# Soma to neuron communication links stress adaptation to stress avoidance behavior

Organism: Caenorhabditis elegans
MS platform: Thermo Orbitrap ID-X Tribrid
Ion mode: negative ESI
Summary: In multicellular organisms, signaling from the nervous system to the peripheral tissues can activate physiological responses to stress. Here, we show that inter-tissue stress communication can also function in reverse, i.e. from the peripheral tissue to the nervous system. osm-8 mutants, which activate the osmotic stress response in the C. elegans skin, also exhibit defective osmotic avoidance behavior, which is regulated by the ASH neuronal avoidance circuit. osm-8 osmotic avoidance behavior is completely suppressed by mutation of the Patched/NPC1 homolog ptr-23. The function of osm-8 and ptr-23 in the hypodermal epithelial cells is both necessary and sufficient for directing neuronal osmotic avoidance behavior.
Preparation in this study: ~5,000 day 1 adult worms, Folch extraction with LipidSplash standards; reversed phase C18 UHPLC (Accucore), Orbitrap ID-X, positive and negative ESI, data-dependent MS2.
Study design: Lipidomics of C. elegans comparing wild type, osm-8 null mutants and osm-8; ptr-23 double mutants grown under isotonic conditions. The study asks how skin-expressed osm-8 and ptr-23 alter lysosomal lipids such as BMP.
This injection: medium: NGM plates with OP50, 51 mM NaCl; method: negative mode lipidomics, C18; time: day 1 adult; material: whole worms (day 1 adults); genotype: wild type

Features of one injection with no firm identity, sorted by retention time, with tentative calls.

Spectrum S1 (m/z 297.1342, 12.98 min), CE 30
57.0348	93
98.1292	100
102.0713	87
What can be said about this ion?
Tentative composition C15H21O6-. This scan alone may not settle the call. The spectrum may be mixed.

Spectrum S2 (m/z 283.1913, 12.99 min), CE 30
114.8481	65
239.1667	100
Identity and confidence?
Composition C16H27O4-; not identified further. This scan alone may not settle the call. The spectrum may be mixed.

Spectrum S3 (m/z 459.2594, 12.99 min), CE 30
59.0138	100	C2H3O2-
113.0604	24	C6H9O2-
371.9201	19
Identity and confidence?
Tentative composition C23H39O9-. Confidence 0.68. The spectrum may be mixed.

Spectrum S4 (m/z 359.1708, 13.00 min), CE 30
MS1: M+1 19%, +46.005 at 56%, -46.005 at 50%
59.0138	100	C2H3O2-
167.0053	10
202.1900	10
Best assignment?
Tentative composition C17H27O8-. Confidence 0.90.

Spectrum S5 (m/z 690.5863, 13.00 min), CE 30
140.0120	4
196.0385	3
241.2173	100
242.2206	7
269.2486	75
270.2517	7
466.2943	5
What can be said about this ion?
Ranked ion formulas (unconfirmed): C39H80NO8- (score 0.18, explains 54%). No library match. The spectrum may be mixed.

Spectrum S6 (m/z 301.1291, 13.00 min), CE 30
59.0137	100	C2H3O2-
99.0453	20	C5H7O2-
168.0709	21
301.1280	34	C14H21O7- precursor
What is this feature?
Tentative composition C14H21O7-. Confidence 0.78. The spectrum may be mixed.

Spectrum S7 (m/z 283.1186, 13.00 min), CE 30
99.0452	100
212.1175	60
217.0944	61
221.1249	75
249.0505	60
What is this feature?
Tentative composition C14H19O6-. This scan alone may not settle the call. The spectrum may be mixed.

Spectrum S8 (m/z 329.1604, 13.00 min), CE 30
59.0137	100	C2H3O2-
87.0084	29	C3H3O3-
113.0608	27	C6H9O2-
299.9955	25
329.1614	82	C16H25O7- precursor
Annotation?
Tentative composition C16H25O7-. This scan alone may not settle the call. Confidence 0.88. The spectrum may be mixed.

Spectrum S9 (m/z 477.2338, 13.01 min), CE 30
55.0295	15
59.0140	100	C2H3O2-
113.0605	23	C6H9O2-
114.1540	15
Identity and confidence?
Tentative composition C22H37O11-. Confidence 0.72. The spectrum may be mixed.

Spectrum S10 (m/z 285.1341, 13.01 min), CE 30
52.0707	36
59.0138	100	C2H3O2-
87.0091	49	C3H3O3-
267.1991	43
What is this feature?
Tentative composition C14H21O6-. Confidence 0.65. The spectrum may be mixed.

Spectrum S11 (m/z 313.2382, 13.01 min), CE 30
59.0138	100	C2H3O2-
72.8785	21
87.0087	37	C3H3O3-
91.0224	59
270.1217	23
281.2288	29
295.2283	26	C18H31O3-
313.2390	83	C18H33O4- precursor
What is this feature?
Tentative composition C18H33O4-. This scan alone may not settle the call. Confidence 0.89. The spectrum may be mixed.

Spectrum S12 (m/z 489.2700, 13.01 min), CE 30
59.0138	100	C2H3O2-
63.9951	45	C4O-•
97.0656	58	C6H9O-
228.0702	46
What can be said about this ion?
Tentative composition C24H41O10-. This scan alone may not settle the call. Confidence 0.83. The spectrum may be mixed.

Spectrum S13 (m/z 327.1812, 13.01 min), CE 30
59.0139	100	C2H3O2-
99.0458	48	C5H7O2-
218.1459	39
309.2468	54
What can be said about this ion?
Tentative composition C17H27O6-. Confidence 0.71. The spectrum may be mixed.

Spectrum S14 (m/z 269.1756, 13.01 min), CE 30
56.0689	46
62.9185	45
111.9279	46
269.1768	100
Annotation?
Tentative composition C15H25O4-. This scan alone may not settle the call. The spectrum may be mixed.

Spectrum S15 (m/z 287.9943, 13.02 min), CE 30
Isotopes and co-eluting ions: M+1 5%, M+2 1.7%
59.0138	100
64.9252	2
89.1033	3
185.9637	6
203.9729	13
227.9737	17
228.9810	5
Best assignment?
Precursor loses C2H4O2 to 227.9737. Ranked ion formulas (unconfirmed): C8H8N3O5P2- (score 0.48, explains 88%); C6H11NO8PS- (score 0.28, explains 88%). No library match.

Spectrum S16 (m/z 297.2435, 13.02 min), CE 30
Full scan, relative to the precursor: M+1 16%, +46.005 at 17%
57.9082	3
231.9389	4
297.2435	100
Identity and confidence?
Tentative composition C18H33O3-. This scan alone may not settle the call.

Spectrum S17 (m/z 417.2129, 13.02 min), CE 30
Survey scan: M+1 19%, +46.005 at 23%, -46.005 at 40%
58.9357	11
59.0138	100	C2H3O2-
74.0263	10
87.0093	15	C3H3O3-
97.0657	11	C6H9O-
197.1826	10
263.8840	10
281.1494	9
384.9536	10
Best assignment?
Composition C20H33O9-; not identified further. This scan alone may not settle the call. Confidence 0.96.

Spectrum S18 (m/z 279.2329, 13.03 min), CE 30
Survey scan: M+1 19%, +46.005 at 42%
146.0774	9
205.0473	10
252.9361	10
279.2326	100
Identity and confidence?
Composition C18H31O2-; not identified further. Possibly formed in the source.

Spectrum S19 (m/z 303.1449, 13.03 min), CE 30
59.0138	100	C2H3O2-
87.0091	34	C3H3O3-
123.8698	18
140.0302	19
153.0942	18
Identity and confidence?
Tentative composition C14H23O7-. Confidence 0.51. The spectrum may be mixed.
